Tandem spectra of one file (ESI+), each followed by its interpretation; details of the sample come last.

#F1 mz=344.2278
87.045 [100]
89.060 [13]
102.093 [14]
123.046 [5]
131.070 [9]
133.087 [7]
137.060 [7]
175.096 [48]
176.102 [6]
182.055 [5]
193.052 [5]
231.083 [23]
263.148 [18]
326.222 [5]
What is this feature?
[M+NH4]+ of C14H30O8, probably heptaethylene glycol, OCCOCCOCCOCCOCCOCCOCCO. Class: Organooxygen compounds. Confidence 0.79. Elutes at 1.2 min.
Ranked candidates for C14H30O8 [M+NH4]+: heptaethylene glycol, OCCOCCOCCOCCOCCOCCOCCO, p=0.79 | other, p=0.21
Peaks: 263.148: C12H23O6+ (loss of C2H11NO2) | 175.096: C8H15O4+ (loss of C6H19NO4) | 137.060: C8H9O2+ | 131.070: C6H11O3+ | 89.060: C4H9O2+ (piece *CCOCCO) | 87.045: C4H7O2+

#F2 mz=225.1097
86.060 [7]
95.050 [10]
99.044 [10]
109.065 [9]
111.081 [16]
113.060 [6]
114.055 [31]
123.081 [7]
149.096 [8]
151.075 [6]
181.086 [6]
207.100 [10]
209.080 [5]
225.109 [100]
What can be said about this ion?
Ion formula probably C10H18NaO4+. A better scan would help confirm this. Elutes at 1.2 min.

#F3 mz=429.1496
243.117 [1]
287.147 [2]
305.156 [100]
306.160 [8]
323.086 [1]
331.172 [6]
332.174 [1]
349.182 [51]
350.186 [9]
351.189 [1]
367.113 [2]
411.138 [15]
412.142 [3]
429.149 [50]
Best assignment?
Likely formula C14H31O11P ([M+Na]+, ion C14H31NaO11P+). Class: Organic phosphoric acids and derivatives. This ion alone may not settle the call. Confidence 0.89. Elutes at 1.2 min.
Peaks: 429.149: precursor | 411.138: C14H29NaO10P+ (loss of H2O) | 349.182: C14H30NaO8+ (loss of HPO3) | 331.172: C14H28NaO7+ (loss of H3PO4) | 305.156: C12H26NaO7+ (loss of C2H5O4P)

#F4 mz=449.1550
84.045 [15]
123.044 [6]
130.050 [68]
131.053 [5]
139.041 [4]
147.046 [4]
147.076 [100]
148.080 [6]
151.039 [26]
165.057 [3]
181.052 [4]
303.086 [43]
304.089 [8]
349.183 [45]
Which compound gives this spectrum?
Likely formula C21H24N2O9 ([M+H]+, ion C21H25N2O9+). Confidence 0.87. Elutes at 1.2 min.
Ranked candidates for C21H24N2O9 [M+H]+: NC(=O)CCC(NCc1c(O)cc(O)c2c1OC(c1ccc(O)c(O)c1)C(O)C2)C(=O)O (in silico), p=0.15 | other, p=0.85
Peaks: 303.086: C16H15O6+ (loss of C5H10N2O3) | 151.039: C8H7O3+ | 147.076: C5H11N2O3+ | 130.050: C5H8NO3+ | 123.044: C7H7O2+ | 84.045: C4H6NO+

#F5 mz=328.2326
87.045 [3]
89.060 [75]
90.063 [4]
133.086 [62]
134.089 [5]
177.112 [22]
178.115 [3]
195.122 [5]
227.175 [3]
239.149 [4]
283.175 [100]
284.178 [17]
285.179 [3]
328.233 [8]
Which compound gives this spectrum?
Tentatively CCOCCOCCOCCOCCOCCOCCO (C14H30O7, [M+NH4]+). Class: Organooxygen compounds. Confidence 0.62. Elutes at 1.3 min.
Ranked candidates for C14H30O7 [M+NH4]+: CCOCCOCCOCCOCCOCCOCCO, p=0.62 | other, p=0.38
Peaks: 328.233: precursor | 283.175: C12H27O7+ (loss of C2H7N) | 195.122: C8H19O5+ (loss of C6H15NO2) | 89.060: C4H9O2+

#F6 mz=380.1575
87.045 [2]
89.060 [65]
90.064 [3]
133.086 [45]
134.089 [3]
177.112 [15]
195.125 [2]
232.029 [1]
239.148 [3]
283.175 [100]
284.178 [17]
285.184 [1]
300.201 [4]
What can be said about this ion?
Tentatively O=S(=O)(O)OCCOCCOCCOCCOCCOCCO (C12H26O10S, [M+NH4]+). Class: Organic sulfuric acids and derivatives. Confidence 0.63. Elutes at 1.3 min.
Ranked candidates for C12H26O10S [M+NH4]+: O=S(=O)(O)OCCOCCOCCOCCOCCOCCO, p=0.63 | other, p=0.37
Peaks: 283.175: C12H27O7+ (loss of H3NO3S) | 89.060: C4H9O2+

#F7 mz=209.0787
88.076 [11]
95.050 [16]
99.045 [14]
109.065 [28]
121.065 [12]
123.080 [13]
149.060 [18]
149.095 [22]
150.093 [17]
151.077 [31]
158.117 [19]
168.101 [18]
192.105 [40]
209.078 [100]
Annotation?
Ion formula probably C9H14NaO4+. This ion alone may not settle the call. Elutes at 1.3 min.

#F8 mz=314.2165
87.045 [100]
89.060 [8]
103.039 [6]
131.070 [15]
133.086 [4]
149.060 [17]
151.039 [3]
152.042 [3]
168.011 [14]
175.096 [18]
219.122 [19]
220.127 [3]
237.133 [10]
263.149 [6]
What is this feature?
Ion formula probably C13H32NO7+. This spectrum alone may not be enough to confirm it. Confidence 0.59. Elutes at 1.3 min.
Ranked candidates for C13H28O7 [M+NH4]+: hexaethylene glycol monomethyl ether, COCCOCCOCCOCCOCCOCCO, p=0.18 | OCCCOCCOCCOCCOCCOCCO, p=0.04 | other, p=0.78
Peaks: 237.133: C10H21O6+ (loss of C3H11NO) | 219.122: C10H19O5+ (loss of C3H13NO2) | 149.060: C9H9O2+ (loss of C4H23NO5) | 131.070: C6H11O3+ (loss of C7H21NO4) | 103.039: C4H7O3+ | 89.060: C4H9O2+ | 87.045: C4H7O2+

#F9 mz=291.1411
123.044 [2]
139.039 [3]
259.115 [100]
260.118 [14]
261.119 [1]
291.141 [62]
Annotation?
Ion formula probably C11H24NaO7+. This ion alone may not settle the call. Confidence 0.59. Elutes at 1.3 min.
Peaks: 291.141: precursor | 259.115: C10H20NaO6+ (loss of CH4O)

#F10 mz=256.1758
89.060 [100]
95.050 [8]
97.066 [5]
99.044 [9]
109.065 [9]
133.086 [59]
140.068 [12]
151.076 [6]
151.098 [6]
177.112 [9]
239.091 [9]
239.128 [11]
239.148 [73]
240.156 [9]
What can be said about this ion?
[M+NH4]+ of C10H22O6, probably pentaethylene glycol, OCCOCCOCCOCCOCCO. Class: Organooxygen compounds. Confidence 0.79. Elutes at 1.3 min.
Ranked candidates for C10H22O6 [M+NH4]+: pentaethylene glycol, OCCOCCOCCOCCOCCO, p=0.79 | other, p=0.21
Peaks: 239.148: C10H23O6+ (loss of NH3) | 109.065: C7H9O+ (loss of C3H17NO5) | 99.044: C5H7O2+ (loss of C5H19NO4) | 95.050: C6H7O+ (loss of C4H19NO5) | 89.060: C4H9O2+ (piece *CCOCCO)

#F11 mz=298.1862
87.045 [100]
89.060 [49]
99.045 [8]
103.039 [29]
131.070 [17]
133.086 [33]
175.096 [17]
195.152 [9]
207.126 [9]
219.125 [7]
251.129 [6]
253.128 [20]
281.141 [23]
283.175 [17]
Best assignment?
Likely formula C12H24O7 ([M+NH4]+, ion C12H28NO7+). Confidence 0.79. Elutes at 1.3 min.
Peaks: 253.128: C10H21O7+ (loss of C2H7N) | 131.070: C6H11O3+ (loss of C6H17NO4) | 103.039: C4H7O3+ (loss of C8H21NO4) | 99.045: C5H7O2+ (loss of C7H21NO5) | 89.060: C4H9O2+ | 87.045: C4H7O2+

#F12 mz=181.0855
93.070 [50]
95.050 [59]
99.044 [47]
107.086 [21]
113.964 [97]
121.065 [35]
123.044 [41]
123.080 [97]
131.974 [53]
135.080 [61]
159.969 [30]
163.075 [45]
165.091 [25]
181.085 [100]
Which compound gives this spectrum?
Ion formula probably C10H13O3+. May be an in-source fragment. Confidence 0.67. Elutes at 1.3 min.
Peaks: 181.085: precursor | 163.075: C10H11O2+ (loss of H2O) | 135.080: C9H11O+ (loss of CH2O2) | 123.080: C8H11O+ (loss of C2H2O2) | 123.044: C7H7O2+ (loss of C3H6O) | 121.065: C8H9O+ (loss of C2H4O2) | 107.086: C8H11+ (loss of C2H2O3) | 99.044: C5H7O2+ (loss of C5H6O) | 95.050: C6H7O+ (loss of C4H6O2) | 93.070: C7H9+ (loss of C3H4O3)

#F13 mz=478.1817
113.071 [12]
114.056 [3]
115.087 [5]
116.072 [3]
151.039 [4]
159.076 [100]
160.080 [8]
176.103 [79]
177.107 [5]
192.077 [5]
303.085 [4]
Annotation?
By mass alone: 159.076 C6H11N2O3+, 115.087 C5H11N2O+, 113.071 C5H9N2O+. Elutes at 1.3 min.

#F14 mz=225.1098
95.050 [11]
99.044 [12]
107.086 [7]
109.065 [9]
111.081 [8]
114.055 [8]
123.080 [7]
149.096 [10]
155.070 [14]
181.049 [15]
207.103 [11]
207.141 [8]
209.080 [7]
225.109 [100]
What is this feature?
Ion formula probably C10H18NaO4+. A better scan would help confirm this. Confidence 0.73. Elutes at 1.3 min.
Peaks: 225.109: precursor | 155.070: C8H11O3+ (loss of C2H7NaO) | 149.096: C10H13O+ (loss of H5NaO3) | 123.080: C8H11O+ (loss of C2H7NaO3) | 111.081: C7H11O+ (loss of C3H7NaO3) | 109.065: C7H9O+ (loss of C3H9NaO3) | 107.086: C8H11+ (loss of C2H7NaO4) | 99.044: C5H7O2+ (loss of C5H11NaO2) | 95.050: C6H7O+ (loss of C4H11NaO3)

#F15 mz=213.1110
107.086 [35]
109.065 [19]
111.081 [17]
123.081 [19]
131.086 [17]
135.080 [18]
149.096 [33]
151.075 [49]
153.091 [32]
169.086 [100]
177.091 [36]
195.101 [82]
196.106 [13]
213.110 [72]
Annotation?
Formula candidates: C11H17O4+ (score 0.89, explains 93%). Assuming C11H17O4+: main product ions: 195.101 C11H15O3+, 177.091 C11H13O2+, 169.086 C9H13O3+, 153.091 C9H13O2+, 151.075 C9H11O2+, 149.096 C10H13O+, 135.080 C9H11O+, 131.086 C10H11+, 123.081 C8H11O+, 111.081 C7H11O+, 109.065 C7H9O+, 107.086 C8H11+. Mass differences fit H2O to 195.101, 2 H2O to 177.091, C2H4O2 to 153.091, CH2O2 + H2O to 149.096. Elutes at 1.4 min.

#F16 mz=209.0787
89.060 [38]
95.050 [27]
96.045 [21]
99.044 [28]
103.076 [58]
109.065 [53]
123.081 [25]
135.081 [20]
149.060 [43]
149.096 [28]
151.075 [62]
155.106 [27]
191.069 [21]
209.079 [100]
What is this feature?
Ion formula probably C9H14NaO4+. This ion alone may not settle the call. Confidence 0.71. Elutes at 1.4 min.
Peaks: 209.079: precursor | 151.075: C9H11O2+ (loss of H3NaO2) | 149.060: C9H9O2+ (loss of H5NaO2) | 135.081: C9H11O+ (loss of H3NaO3) | 123.081: C8H11O+ (loss of CH3NaO3) | 109.065: C7H9O+ (loss of C2H5NaO3) | 103.076: C5H11O2+ (loss of C4H3NaO2) | 99.044: C5H7O2+ (loss of C4H7NaO2) | 95.050: C6H7O+ (loss of C3H7NaO3) | 89.060: C4H9O2+ (loss of C5H5NaO2)

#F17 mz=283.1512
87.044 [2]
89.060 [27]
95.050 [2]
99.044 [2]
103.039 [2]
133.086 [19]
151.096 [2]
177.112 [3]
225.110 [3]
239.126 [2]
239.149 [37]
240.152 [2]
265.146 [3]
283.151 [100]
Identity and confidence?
Likely formula C13H24O5 ([M+Na]+, ion C13H24NaO5+). A better scan would help confirm this. Confidence 0.71. Elutes at 1.4 min.
Peaks: 283.151: precursor | 239.126: C11H20NaO4+ (loss of C2H4O) | 225.110: C10H18NaO4+ (loss of C3H6O) | 151.096: C6H15O4+ (loss of C7H9NaO) | 103.039: C4H7O3+ (loss of C9H17NaO2) | 99.044: C5H7O2+ (loss of C8H17NaO3) | 95.050: C6H7O+ (loss of C7H17NaO4) | 89.060: C4H9O2+ (loss of C9H15NaO3) | 87.044: C4H7O2+ (loss of C9H17NaO3)

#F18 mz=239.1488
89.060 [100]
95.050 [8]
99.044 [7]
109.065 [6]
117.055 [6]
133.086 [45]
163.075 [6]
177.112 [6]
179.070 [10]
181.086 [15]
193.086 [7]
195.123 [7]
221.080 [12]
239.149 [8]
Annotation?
[M+H]+ of C10H22O6; a weak lead is pentaethylene glycol, OCCOCCOCCOCCOCCO or something close to it. Confidence 0.58. Elutes at 1.4 min.
Ranked candidates for C10H22O6 [M+H]+: pentaethylene glycol, OCCOCCOCCOCCOCCO, p=0.43 | other, p=0.57
Peaks: 239.149: precursor | 195.123: C8H19O5+ (loss of C2H4O) | 117.055: C5H9O3+ (loss of C5H14O3) | 109.065: C7H9O+ (loss of C3H14O5) | 99.044: C5H7O2+ (loss of C5H16O4) | 95.050: C6H7O+ (loss of C4H16O5) | 89.060: C4H9O2+ (loss of C6H14O4)

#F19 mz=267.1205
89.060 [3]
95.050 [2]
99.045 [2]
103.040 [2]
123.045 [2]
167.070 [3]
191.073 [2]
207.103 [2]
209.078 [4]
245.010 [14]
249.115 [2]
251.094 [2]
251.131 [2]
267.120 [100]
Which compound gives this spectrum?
Ion formula probably C12H20NaO5+. A better scan would help confirm this. Elutes at 1.4 min.

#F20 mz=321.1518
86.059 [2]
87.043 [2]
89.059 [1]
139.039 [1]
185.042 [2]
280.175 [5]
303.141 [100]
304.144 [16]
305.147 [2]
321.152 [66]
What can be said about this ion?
Formula candidates: C18H25O3S+ (score 0.31, explains 47%). Mass differences fit H2O to 303.141. Elutes at 1.4 min.

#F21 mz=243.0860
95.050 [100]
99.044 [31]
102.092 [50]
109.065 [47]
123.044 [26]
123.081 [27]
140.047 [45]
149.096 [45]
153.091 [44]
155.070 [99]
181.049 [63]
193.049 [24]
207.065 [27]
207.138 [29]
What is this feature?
Tentatively 2,3-dihydroxy-1-(4-hydroxy-3,5-dimethoxyphenyl)propan-1-one, COc1cc(C(=O)C(O)CO)cc(OC)c1O (C11H14O6, [M+H]+). Confidence 0.58. Elutes at 1.4 min.
Ranked candidates for C11H14O6 [M+H]+: 2,3-dihydroxy-1-(4-hydroxy-3,5-dimethoxyphenyl)propan-1-one, COc1cc(C(=O)C(O)CO)cc(OC)c1O, p=0.58 | methyl 2-hydroxy-2-(4-hydroxy-3,5-dimethoxyphenyl)acetate, COC(=O)C(O)c1cc(OC)c(O)c(OC)c1, p=0.03 | other, p=0.39
Peaks: 207.065: C11H11O4+ (loss of 2 H2O) | 193.049: C10H9O4+ (loss of CH6O2) | 181.049: C9H9O4+ (loss of C2H6O2) | 155.070: C8H11O3+ (loss of C3H4O3) | 153.091: C9H13O2+ (loss of C2H2O4) | 140.047: C7H8O3+• | 123.081: C8H11O+ (loss of C3H4O5) | 123.044: C7H7O2+ (loss of C4H8O4) | 109.065: C7H9O+ (loss of C4H6O5) | 99.044: C5H7O2+ (loss of C6H8O4) | 95.050: C6H7O+ (loss of C5H8O5)

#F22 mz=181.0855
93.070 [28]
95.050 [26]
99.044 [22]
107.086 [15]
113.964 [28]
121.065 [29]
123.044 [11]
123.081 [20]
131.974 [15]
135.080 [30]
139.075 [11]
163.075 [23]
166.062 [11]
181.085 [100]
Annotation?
Ion formula probably C10H13O3+. May be an in-source fragment. Confidence 0.88. Elutes at 1.4 min.
Peaks: 181.085: precursor | 166.062: C9H10O3+• | 163.075: C10H11O2+ (loss of H2O) | 139.075: C8H11O2+ (loss of C2H2O) | 135.080: C9H11O+ (loss of CH2O2) | 123.081: C8H11O+ (loss of C2H2O2) | 123.044: C7H7O2+ (loss of C3H6O) | 121.065: C8H9O+ (loss of C2H4O2) | 107.086: C8H11+ (loss of C2H2O3) | 99.044: C5H7O2+ (loss of C5H6O) | 95.050: C6H7O+ (loss of C4H6O2) | 93.070: C7H9+ (loss of C3H4O3)

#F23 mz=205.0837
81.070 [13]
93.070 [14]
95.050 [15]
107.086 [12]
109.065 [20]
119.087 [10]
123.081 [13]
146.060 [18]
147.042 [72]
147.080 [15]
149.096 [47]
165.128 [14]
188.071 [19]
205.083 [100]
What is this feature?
Ion formula probably C10H14NaO3+. Confidence 0.87. Elutes at 1.4 min.
Peaks: 205.083: precursor | 147.080: C10H11O+ (loss of H3NaO2) | 147.042: C7H8NaO2+ (loss of C3H6O) | 123.081: C8H11O+ (loss of C2H3NaO2) | 109.065: C7H9O+ (loss of C3H5NaO2) | 107.086: C8H11+ (loss of C2H3NaO3) | 95.050: C6H7O+ (loss of C4H7NaO2) | 93.070: C7H9+ (loss of C3H5NaO3) | 81.070: C6H9+ (loss of C4H5NaO3)

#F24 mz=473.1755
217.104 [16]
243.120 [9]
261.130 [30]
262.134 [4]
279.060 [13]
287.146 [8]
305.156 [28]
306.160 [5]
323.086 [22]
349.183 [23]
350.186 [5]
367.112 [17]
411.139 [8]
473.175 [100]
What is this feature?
Likely formula C16H35O12P ([M+Na]+, ion C16H35NaO12P+). Confidence 0.80. Elutes at 1.4 min.
Ranked candidates for C16H35O12P [M+Na]+: O=P(O)(O)OCCOCCOCCOCCOCCOCCOCCOCCO (in silico), p=0.14 | other, p=0.86
Peaks: 473.175: precursor | 411.139: C14H29NaO10P+ (loss of C2H6O2) | 367.112: C12H25NaO9P+ (loss of C4H10O3) | 349.183: C14H30NaO8+ (loss of C2H5O4P) | 323.086: C10H21NaO8P+ (loss of C6H14O4) | 305.156: C12H26NaO7+ (loss of C4H9O5P) | 287.146: C12H24NaO6+ (loss of C4H11O6P) | 279.060: C8H17NaO7P+ (loss of C8H18O5) | 261.130: C10H22NaO6+ | 243.120: C10H20NaO5+ | 217.104: C8H18NaO5+

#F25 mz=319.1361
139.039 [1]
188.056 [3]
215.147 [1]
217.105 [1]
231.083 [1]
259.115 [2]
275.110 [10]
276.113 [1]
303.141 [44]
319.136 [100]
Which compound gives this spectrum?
Likely formula C12H24O8 ([M+Na]+, ion C12H24NaO8+). Elutes at 1.5 min.

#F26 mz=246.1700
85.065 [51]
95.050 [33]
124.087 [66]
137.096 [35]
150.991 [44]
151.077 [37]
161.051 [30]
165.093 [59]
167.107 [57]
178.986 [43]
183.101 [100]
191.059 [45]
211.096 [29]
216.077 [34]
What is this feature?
Ion formula probably C12H24NO4+. Elutes at 1.5 min.

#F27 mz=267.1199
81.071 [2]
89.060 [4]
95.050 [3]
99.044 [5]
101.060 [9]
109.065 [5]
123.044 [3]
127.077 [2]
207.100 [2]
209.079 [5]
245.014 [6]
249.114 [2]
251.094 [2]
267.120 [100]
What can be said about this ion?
Ion formula probably C12H20NaO5+. A better scan would help confirm this. Elutes at 1.5 min.

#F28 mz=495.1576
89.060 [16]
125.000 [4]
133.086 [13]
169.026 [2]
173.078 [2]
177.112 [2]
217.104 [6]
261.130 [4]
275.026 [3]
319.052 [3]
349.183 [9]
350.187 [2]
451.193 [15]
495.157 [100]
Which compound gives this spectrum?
By mass alone: 89.060 C4H9O2+. Often a marker: 89.060 (polyethylene glycol unit); isomers are possible. Elutes at 1.5 min.

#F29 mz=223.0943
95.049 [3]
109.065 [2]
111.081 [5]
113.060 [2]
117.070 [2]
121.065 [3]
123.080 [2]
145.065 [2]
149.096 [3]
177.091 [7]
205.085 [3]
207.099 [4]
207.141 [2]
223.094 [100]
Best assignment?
Ion formula probably C10H16NaO4+. Confidence 0.69. Elutes at 1.5 min.
Peaks: 223.094: precursor | 149.096: C10H13O+ (loss of H3NaO3) | 145.065: C10H9O+ (loss of H7NaO3) | 123.080: C8H11O+ (loss of C2H5NaO3) | 121.065: C8H9O+ (loss of C2H7NaO3) | 117.070: C9H9+ (loss of CH7NaO4) | 113.060: C6H9O2+ (loss of C4H7NaO2) | 111.081: C7H11O+ (loss of C3H5NaO3) | 109.065: C7H9O+ (loss of C3H7NaO3) | 95.049: C6H7O+ (loss of C4H9NaO3)

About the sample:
Source given for the study: drinking fountain
MS platform: Q Exactive
Preparation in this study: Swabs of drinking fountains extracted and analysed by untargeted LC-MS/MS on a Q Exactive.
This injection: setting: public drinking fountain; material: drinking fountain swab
Data set: Wide MS Course Human Habitat Group 5
